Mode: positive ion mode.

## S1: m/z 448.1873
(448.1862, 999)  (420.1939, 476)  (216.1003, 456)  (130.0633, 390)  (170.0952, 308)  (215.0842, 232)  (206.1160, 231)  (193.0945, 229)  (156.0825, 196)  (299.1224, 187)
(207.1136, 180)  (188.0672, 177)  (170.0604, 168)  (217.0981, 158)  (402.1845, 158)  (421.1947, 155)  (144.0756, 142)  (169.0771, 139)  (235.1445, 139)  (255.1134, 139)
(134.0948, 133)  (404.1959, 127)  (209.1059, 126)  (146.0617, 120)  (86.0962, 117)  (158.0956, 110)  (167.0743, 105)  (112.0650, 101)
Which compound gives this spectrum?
Tentative composition C25H26N3O5+. Retention time: 3.3 min.
Peak assignments: 448.1862 C25H26N3O5+ precursor | 404.1959 C24H26N3O3+ loss of CO2 | 217.0981 C17H13+ | 216.1003 C13H14NO2+ | 215.0842 C17H11+ | 209.1059 C14H13N2+ | 207.1136 C16H15+ | 206.1160 C12H16NO2+ | 193.0945 C10H13N2O2+ | 170.0952 C12H12N+ | 170.0604 C11H8NO+ | 158.0956 C11H12N+ | 144.0756 C5H10N3O2+ | 134.0948 C9H12N+ | 130.0633 C9H8N+ | 86.0962 C5H12N+

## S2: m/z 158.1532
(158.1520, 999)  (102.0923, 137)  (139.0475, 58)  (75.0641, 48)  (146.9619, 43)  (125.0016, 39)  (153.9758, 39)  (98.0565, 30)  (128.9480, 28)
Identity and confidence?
Tentative composition C9H20NO+. Retention time: 3.4 min.

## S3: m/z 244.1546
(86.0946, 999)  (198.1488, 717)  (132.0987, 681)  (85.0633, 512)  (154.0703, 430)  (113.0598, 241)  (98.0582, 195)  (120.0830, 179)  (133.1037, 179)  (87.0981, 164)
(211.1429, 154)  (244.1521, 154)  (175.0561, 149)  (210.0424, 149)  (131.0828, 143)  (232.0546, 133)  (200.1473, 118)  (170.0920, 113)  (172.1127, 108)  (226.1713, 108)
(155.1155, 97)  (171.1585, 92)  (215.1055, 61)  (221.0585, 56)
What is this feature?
Ion formula C12H22NO4+; adduct and structure open. Class: Carboxylic acids and derivatives. A better scan would help confirm this. Retention time: 3.4 min.
Peak assignments: 244.1521 C12H22NO4+ precursor | 198.1488 C11H20NO2+ loss of CH2O2 | 113.0598 C6H9O2+ | 98.0582 C5H8NO+ | 86.0946 C5H12N+ | 85.0633 C5H9O+

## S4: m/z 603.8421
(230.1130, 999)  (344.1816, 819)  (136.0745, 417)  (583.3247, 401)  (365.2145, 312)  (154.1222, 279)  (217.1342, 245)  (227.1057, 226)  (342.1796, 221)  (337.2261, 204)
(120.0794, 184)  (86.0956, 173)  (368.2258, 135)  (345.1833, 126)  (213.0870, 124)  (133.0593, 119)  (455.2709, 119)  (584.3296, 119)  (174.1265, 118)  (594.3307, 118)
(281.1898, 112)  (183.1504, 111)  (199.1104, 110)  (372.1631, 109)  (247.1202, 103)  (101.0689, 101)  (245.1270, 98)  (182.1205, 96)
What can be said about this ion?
Low-mass fragments fit 101.0689 C4H9N2O+, 86.0956 C5H12N+. No formula scored well. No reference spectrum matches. Retention time: 3.4 min.

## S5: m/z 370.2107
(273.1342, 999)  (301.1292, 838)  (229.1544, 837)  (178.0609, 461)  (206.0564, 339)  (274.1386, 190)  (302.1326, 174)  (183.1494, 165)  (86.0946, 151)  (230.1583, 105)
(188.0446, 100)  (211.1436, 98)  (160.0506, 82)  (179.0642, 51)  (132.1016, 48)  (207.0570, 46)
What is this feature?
Low-mass fragments fit 86.0946 C5H12N+. Tentative formulas, best first: C21H28N3O3+ (68% of fragment height). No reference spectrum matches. Retention time: 3.4 min.

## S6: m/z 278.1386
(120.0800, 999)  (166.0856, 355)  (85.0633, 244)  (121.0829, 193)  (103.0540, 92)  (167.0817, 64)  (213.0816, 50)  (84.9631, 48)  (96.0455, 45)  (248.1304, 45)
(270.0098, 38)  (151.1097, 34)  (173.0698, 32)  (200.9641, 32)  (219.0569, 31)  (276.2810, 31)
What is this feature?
Ion C15H20NO4+, likely [M+H]+ of C15H19NO4; structure open. A better scan would help confirm this. Retention time: 3.4 min.
Peak assignments: 166.0856 C9H12NO2+ | 120.0800 C8H10N+ | 103.0540 C8H7+ | 85.0633 C5H9O+

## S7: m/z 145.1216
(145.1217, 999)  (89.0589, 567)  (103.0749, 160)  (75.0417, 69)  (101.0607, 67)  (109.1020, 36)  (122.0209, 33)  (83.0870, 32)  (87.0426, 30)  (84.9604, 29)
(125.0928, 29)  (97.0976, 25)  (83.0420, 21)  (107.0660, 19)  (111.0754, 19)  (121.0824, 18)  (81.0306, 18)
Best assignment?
Ion C8H17O2+, likely [M+H]+ of C8H16O2; structure open. Class: Fatty Acyls. A better scan would help confirm this. Retention time: 3.5 min.
Peak assignments: 145.1217 C8H17O2+ precursor | 109.1020 C8H13+ loss of 2 H2O | 103.0749 C5H11O2+ loss of C3H6 | 87.0426 C4H7O2+ loss of C4H10
Structure candidates for C8H16O2 [M+H]+, most likely first: octanoate, CCCCCCCC(=O)O (41%) | 6-Methylheptanoic acid, CC(C)CCCCC(=O)O (8%) | Methyl heptanoate, CCCCCCC(=O)OC (5%) | 2-Methylheptanoic acid, CCCCCC(C)C(=O)O (4%) | 5-Methylheptanoic acid, CCC(C)CCCC(=O)O (4%) | something else (38%)

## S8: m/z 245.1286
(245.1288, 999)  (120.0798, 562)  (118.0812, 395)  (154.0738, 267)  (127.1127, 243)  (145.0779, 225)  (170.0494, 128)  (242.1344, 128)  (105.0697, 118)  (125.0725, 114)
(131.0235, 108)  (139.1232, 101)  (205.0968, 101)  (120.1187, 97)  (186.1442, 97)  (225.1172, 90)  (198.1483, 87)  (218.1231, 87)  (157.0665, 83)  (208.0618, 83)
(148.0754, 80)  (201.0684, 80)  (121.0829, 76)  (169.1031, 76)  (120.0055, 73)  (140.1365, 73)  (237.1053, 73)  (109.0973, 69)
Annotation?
Tentatively cyclo(L-Phe-D-Pro), O=C1NC(Cc2ccccc2)C(=O)N2CCCC12 or a related isomer (C14H16N2O2, [M+H]+). Retention time: 3.5 min.

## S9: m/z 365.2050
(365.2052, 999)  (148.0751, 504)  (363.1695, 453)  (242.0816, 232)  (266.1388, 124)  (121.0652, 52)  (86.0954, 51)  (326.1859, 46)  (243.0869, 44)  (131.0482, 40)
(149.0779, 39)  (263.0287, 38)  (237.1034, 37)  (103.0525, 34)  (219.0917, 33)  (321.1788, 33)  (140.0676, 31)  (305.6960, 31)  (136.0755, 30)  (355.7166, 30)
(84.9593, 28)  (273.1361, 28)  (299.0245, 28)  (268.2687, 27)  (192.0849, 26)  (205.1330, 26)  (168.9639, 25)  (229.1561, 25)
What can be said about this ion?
Ion C17H30N2NaO5+, likely [M+Na]+ of C17H30N2O5; structure open. This ion alone may not settle the call. Retention time: 3.5 min.
Peak assignments: 365.2052 C17H30N2NaO5+ precursor | 266.1388 C14H20NO4+ loss of C3H10NNaO | 219.0917 C6H16N2NaO5+ | 205.1330 C12H17N2O+ | 192.0849 C7H14NO5+ | 148.0751 C9H10NO+ | 140.0676 C5H11NNaO2+ | 136.0755 C8H10NO+ | 131.0482 C9H7O+ | 121.0652 C8H9O+ | 86.0954 C5H12N+

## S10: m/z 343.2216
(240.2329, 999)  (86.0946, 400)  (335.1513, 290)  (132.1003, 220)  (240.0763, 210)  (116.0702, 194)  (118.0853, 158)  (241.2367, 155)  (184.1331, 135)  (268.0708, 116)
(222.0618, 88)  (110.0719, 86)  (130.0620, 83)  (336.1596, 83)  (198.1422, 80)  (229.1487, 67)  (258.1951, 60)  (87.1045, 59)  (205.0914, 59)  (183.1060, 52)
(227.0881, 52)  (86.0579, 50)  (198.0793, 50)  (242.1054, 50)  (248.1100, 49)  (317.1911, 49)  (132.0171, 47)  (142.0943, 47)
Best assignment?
Tentative composition C17H31N2O5+. A better scan would help confirm this. Retention time: 3.5 min.
Peak assignments: 240.2329 C15H30NO+ | 227.0881 C11H15O5+ | 184.1331 C10H18NO2+ | 132.1003 C6H14NO2+ | 118.0853 C5H12NO2+ | 116.0702 C5H10NO2+ | 86.0946 C5H12N+ | 86.0579 C4H8NO+

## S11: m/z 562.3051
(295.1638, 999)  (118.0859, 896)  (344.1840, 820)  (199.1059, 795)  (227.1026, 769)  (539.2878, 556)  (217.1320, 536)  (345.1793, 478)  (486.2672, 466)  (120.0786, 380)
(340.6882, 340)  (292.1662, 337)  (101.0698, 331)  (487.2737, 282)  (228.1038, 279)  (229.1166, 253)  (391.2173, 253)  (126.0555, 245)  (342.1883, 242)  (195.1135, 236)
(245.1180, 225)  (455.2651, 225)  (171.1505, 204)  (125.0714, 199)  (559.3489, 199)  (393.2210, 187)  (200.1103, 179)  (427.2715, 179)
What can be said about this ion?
Neutral losses: C2H5NO2 to 487.2737. Low-mass fragments fit 126.0555 C6H8NO2+, 125.0714 C6H9N2O+, 118.0859 C5H12NO2+, 101.0698 C4H9N2O+. No formula scored well. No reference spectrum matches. Retention time: 3.5 min.

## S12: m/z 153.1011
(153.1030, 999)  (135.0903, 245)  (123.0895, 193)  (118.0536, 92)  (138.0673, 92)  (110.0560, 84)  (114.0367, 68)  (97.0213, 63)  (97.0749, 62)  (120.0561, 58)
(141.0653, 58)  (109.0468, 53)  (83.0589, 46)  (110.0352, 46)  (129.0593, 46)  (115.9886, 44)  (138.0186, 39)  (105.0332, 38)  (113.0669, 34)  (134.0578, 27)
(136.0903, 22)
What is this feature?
Neutral losses: H2O to 135.0903, CH2O to 123.0895. No formula scored well. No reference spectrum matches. Retention time: 3.5 min.

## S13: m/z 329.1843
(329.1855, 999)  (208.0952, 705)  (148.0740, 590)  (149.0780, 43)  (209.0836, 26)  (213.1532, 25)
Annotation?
Tentative composition C19H25N2O3+. Retention time: 3.5 min.
Peak assignments: 208.0952 C11H14NO3+ | 148.0740 C9H10NO+

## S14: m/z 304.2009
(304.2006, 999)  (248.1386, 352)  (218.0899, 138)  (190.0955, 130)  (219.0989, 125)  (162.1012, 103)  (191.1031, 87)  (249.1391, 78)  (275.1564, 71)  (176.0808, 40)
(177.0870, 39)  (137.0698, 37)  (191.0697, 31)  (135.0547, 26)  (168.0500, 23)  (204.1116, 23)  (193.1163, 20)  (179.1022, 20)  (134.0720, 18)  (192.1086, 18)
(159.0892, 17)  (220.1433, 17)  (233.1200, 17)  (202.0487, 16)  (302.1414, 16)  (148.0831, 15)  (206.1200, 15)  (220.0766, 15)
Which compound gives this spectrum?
Tentative composition C17H26N3O2+. A better scan would help confirm this. Retention time: 3.5 min.
Peak assignments: 304.2006 C17H26N3O2+ precursor | 248.1386 C13H18N3O2+ loss of C4H8 | 220.1433 C12H18N3O+ loss of C5H8O | 218.0899 C11H12N3O2+ loss of C6H14 | 204.1116 C11H14N3O+ | 190.0955 C10H12N3O+ | 176.0808 C9H10N3O+ | 162.1012 C9H12N3+ | 159.0892 C10H11N2+ | 137.0698 C7H9N2O+ | 135.0547 C7H7N2O+

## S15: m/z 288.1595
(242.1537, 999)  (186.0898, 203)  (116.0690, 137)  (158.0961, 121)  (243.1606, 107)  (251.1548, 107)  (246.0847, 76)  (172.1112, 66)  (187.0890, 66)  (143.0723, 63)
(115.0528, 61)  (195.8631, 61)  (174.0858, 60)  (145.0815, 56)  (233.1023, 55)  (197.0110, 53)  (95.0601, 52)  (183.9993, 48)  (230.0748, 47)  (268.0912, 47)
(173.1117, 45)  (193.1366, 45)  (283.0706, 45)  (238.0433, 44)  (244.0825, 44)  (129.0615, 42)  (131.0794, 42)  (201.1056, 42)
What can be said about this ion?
Ion C17H22NO3+, likely [M+H]+ of C17H21NO3; structure open. Retention time: 3.6 min.
Peak assignments: 242.1537 C16H20NO+ loss of CH2O2 | 186.0898 C12H12NO+ | 172.1112 C12H14N+ | 158.0961 C11H12N+ | 116.0690 C5H10NO2+ | 115.0528 C9H7+

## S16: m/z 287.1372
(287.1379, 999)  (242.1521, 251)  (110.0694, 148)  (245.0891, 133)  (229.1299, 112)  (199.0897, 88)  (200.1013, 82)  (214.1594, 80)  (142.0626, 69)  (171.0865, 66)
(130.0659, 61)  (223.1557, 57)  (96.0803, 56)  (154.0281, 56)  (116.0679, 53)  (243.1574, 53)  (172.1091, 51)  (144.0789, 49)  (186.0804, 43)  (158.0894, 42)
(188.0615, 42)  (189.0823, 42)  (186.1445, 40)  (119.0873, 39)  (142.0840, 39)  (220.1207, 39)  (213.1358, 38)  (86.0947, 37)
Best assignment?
Tentative composition C16H19N2O3+. A better scan would help confirm this. Retention time: 3.6 min.

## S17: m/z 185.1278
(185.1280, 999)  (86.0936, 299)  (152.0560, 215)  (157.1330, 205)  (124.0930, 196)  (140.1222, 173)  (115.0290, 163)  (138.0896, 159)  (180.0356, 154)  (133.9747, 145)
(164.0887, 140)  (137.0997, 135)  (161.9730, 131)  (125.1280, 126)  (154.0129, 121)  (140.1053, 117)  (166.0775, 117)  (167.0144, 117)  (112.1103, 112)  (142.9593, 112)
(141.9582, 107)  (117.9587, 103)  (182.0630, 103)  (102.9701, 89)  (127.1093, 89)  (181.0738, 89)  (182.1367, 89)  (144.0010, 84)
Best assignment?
Tentative composition C9H17N2O2+. This ion alone may not settle the call. Much of the strong signal is not assigned to this ion. Retention time: 3.6 min.

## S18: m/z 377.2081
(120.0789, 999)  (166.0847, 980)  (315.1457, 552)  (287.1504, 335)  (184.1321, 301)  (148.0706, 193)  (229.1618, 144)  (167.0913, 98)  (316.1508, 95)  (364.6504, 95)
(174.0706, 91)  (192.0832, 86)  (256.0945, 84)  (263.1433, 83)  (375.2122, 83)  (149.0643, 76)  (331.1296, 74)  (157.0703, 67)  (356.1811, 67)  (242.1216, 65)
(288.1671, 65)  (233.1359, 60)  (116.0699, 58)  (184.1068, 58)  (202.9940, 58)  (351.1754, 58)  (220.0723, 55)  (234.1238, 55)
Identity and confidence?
Tentative composition C20H29N2O5+. A better scan would help confirm this. Retention time: 3.6 min.
Peak assignments: 287.1504 C20H19N2+ loss of H10O5 | 263.1433 C19H19O+ | 233.1359 C11H21O5+ | 184.1321 C10H18NO2+ | 167.0913 C6H15O5+ | 166.0847 C9H12NO2+ | 120.0789 C8H10N+ | 116.0699 C5H10NO2+

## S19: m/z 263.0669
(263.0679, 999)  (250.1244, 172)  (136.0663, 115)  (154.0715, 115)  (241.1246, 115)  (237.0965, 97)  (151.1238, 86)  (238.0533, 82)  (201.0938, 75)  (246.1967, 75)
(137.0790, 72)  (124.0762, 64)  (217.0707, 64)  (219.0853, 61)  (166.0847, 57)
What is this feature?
Ion formula C15H12NaO3+; adduct and structure open. This ion alone may not settle the call. Retention time: 3.6 min.

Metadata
Organism or sample type: Raoultella ornithinolytica
Instrument: maXis 4G
Study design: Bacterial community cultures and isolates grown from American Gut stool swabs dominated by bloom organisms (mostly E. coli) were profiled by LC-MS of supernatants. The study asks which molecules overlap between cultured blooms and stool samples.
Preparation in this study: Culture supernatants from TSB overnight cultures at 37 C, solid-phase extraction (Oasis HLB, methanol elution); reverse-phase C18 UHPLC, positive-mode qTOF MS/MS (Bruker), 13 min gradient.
Medium: tryptic soy broth
Material: culture supernatant
Extract: solid-phase extraction, methanol eluate
Title: AMG Bloom Attack
Tags: bacteria, cultures, bloom
